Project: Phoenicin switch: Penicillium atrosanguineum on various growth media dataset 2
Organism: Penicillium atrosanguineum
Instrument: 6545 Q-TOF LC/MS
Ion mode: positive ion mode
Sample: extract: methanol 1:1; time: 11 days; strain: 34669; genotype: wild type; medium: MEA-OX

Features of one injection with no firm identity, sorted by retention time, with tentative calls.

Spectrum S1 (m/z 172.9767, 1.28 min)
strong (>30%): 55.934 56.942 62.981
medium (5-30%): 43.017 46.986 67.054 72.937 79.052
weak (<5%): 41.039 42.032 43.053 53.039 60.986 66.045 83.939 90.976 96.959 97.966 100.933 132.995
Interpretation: Reads as iron adduct ion (FeC4H7NO3+). Confidence 0.83.

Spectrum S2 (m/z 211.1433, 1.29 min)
strong (>30%): 70.065 [C4H8N+]
medium (5-30%): 41.039 [C3H5+] 43.052 44.048 [C2H6N+] 56.964 57.032 [C3H5O+] 68.996 [C3HO2+] 72.043 [C3H6NO+] 82.064 [C5H8N+] 82.978 84.957 86.095 [C5H12N+] 94.027 [C5H4NO+] 138.126 [C9H16N+ (loss of C2H3NO2)]
weak (<5%): 56.941 72.937 97.969 140.015
Interpretation: Tentatively Cyclo(proline-leucine), CC(C)CC1NC(=O)C2CCCN2C1=O or a related isomer (C11H18N2O2, [M+H]+). Confidence 0.62.
Structure candidates for C11H18N2O2 [M+H]+, most likely first: Cyclo(proline-leucine), CC(C)CC1NC(=O)C2CCCN2C1=O (0.62); CC(C)C1C(=O)N2CCCC2C(=O)N1C (0.04); other (0.34)

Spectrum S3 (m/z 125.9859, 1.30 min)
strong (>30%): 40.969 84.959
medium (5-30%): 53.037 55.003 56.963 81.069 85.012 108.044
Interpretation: Likely inorganic or metal-containing ion. Confidence 0.80.

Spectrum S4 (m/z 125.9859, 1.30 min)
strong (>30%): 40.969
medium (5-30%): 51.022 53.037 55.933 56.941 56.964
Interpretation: Likely inorganic or metal-containing ion. Confidence 0.80.

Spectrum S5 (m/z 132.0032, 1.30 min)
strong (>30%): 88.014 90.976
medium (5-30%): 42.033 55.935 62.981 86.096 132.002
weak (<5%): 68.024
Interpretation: Reads as salt cluster ion (C3H4NO2Na2+). A better scan would help confirm this. Confidence 0.95.

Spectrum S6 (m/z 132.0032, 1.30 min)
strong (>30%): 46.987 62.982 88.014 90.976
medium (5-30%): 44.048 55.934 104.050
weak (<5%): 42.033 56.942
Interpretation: Likely inorganic or metal-containing ion. Confidence 0.80.

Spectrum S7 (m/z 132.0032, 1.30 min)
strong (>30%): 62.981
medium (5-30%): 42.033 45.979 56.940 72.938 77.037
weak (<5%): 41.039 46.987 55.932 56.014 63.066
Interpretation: Likely inorganic or metal-containing ion. Confidence 0.80.

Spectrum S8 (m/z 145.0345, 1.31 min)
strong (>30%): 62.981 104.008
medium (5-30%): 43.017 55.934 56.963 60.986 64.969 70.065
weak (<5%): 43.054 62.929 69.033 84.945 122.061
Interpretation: Likely inorganic or metal-containing ion. A better scan would help confirm this. Confidence 0.51.

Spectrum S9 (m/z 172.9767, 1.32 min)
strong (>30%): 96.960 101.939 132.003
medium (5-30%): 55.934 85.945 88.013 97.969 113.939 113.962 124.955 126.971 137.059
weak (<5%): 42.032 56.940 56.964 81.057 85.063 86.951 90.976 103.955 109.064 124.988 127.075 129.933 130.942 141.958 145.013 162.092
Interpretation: Likely inorganic or metal-containing ion. Confidence 0.80.

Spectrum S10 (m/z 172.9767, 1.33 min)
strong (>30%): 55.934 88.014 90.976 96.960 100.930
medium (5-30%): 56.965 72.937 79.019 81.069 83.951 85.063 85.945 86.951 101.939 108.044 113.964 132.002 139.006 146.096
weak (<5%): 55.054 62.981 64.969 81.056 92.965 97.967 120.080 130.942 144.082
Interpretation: Likely inorganic or metal-containing ion. Confidence 0.80.

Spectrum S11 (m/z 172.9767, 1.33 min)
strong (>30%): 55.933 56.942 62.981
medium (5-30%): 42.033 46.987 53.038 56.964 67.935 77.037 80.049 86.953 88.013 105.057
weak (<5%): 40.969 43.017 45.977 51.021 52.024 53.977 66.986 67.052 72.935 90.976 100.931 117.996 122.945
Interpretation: Likely inorganic or metal-containing ion. Confidence 0.80.

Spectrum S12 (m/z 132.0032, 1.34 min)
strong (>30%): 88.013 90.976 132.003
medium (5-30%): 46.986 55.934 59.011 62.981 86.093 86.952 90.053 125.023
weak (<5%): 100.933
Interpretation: Reads as salt cluster ion (C3H4NO2Na2+). A better scan would help confirm this. Confidence 0.95.

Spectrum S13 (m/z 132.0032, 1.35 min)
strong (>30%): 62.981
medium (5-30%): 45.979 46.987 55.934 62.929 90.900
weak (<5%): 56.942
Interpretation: Likely inorganic or metal-containing ion. Confidence 0.80.

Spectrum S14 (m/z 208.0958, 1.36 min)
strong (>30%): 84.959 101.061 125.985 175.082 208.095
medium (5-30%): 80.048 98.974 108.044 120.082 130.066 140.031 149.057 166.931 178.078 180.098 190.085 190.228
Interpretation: The ion is C11H14NO3+. A better scan would help confirm this.

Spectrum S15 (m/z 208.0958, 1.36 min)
strong (>30%): 40.970 55.054 [C4H7+] 56.963 80.049 [C5H6N+] 84.958 143.994
medium (5-30%): 55.933 68.051 [C4H6N+] 84.081 [C5H10N+] 93.035 [C6H5O+] 94.064 [C6H8N+] 102.943 118.063 120.953 190.086 [C11H12NO2+ (loss of H2O)]
weak (<5%): 195.068
Interpretation: Best ion formula, uncertain: C11H14NO3+. Confidence 0.70.
Structure candidates for C11H13NO3 [M+H]+, most likely first: 1-[2-(furan-2-yl)-2-oxoethyl]piperidin-2-one, O=C(CN1CCCCC1=O)c1ccco1 (0.11); [2-oxo-2-(1H-pyrrol-2-yl)ethyl] cyclobutanecarboxylate, O=C(COC(=O)C1CCC1)c1ccc[nH]1 (0.04); other (0.85)
